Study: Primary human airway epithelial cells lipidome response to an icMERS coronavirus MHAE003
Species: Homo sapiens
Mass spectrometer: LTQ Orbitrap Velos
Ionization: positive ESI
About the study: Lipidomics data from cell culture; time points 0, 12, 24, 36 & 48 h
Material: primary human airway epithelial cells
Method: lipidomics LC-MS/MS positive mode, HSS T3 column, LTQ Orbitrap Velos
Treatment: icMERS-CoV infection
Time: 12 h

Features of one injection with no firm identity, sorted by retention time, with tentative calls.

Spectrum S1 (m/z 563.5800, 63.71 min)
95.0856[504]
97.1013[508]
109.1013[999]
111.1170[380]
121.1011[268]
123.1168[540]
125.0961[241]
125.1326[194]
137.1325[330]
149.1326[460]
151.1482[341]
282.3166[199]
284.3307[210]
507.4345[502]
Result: Small ions: 151.1482 C11H19+, 149.1326 C11H17+, 137.1325 C10H17+, 125.1326 C9H17+, 125.0961 C8H13O+, 123.1168 C9H15+, 121.1011 C9H13+, 111.1170 C8H15+, 109.1013 C8H13+, 97.1013 C7H13+, 95.0856 C7H11+.

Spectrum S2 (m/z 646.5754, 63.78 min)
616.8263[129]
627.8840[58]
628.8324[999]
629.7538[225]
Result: Likely inorganic or metal-containing ion. Confidence 0.80.

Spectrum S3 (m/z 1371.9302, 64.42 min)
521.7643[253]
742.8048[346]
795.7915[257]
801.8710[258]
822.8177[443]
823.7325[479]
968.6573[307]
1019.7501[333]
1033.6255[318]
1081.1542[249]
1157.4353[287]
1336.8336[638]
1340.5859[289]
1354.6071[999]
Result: Best ion formula, uncertain: C68H127N10O18+. Much of the strong signal is not assigned to this ion.

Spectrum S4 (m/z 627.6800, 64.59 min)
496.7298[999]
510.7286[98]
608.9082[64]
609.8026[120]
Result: Likely inorganic or metal-containing ion. Confidence 0.65.

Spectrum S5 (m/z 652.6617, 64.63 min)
95.0858[70] <C7H11+>
97.1013[48] <C7H13+>
266.2847[247] <C18H36N+>
284.2951[368] <C18H38NO+>
296.3311[99] <C20H42N+>
324.3627[786] <C22H46N+>
328.3575[85] <C21H46NO+>
340.3576[67] <C22H46NO+>
352.3936[91] <C24H50N+>
354.3726[69] <C23H48NO+>
368.3893[999] <C24H50NO+>
396.4193[76] <C26H54NO+>
616.6834[133]
634.6938[809]
Result: A weak lead: Cer 42:0;O2, C42H85NO3, [M+H]+. Confidence 0.51.

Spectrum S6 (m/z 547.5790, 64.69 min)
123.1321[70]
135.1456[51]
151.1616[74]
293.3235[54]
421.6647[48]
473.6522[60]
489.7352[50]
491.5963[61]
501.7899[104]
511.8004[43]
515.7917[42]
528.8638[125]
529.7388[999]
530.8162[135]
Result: Likely inorganic or metal-containing ion. Confidence 0.65.

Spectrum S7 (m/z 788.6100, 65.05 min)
184.1119[999] <C13H14N+>
185.1171[58]
603.7053[520]
647.8876[58]
739.7550[65]
769.9183[123]
770.9476[171]
Result: Likely formula C44H86NO8P ([M+H]+, ion C44H87NO8P+). This scan alone may not settle the call. Confidence 0.80.

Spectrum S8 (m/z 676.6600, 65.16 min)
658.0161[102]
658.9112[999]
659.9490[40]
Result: Likely inorganic or metal-containing ion. Confidence 0.65.

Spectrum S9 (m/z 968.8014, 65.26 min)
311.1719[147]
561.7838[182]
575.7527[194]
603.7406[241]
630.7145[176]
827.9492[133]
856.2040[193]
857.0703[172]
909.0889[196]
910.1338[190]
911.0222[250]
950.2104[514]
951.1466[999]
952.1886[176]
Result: Best ion formula, uncertain: C57H111NO8P+. This scan alone may not settle the call. Much of the strong signal is not assigned to this ion.

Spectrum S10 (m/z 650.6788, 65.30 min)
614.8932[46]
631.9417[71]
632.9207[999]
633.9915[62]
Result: Likely inorganic or metal-containing ion. Confidence 0.65.

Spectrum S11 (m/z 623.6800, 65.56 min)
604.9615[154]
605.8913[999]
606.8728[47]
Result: Likely inorganic or metal-containing ion. Confidence 0.65.

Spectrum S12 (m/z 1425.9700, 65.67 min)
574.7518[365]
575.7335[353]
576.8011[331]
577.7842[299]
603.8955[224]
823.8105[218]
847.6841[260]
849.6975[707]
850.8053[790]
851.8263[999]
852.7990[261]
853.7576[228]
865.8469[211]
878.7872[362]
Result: Best ion formula, uncertain: C77H144NaO17P2+. This scan alone may not settle the call. Much of the strong signal is not assigned to this ion.

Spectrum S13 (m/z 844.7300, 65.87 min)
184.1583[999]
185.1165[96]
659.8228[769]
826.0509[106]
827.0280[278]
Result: Best ion formula, uncertain: C49H100N2O6P+. The selected precursor is its M+1 isotope peak.

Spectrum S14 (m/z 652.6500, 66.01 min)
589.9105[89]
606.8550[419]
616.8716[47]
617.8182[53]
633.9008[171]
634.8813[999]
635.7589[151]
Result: Likely inorganic or metal-containing ion. Confidence 0.65.

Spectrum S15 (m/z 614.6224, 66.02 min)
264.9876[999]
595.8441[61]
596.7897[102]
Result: Likely inorganic or metal-containing ion. Confidence 0.65.
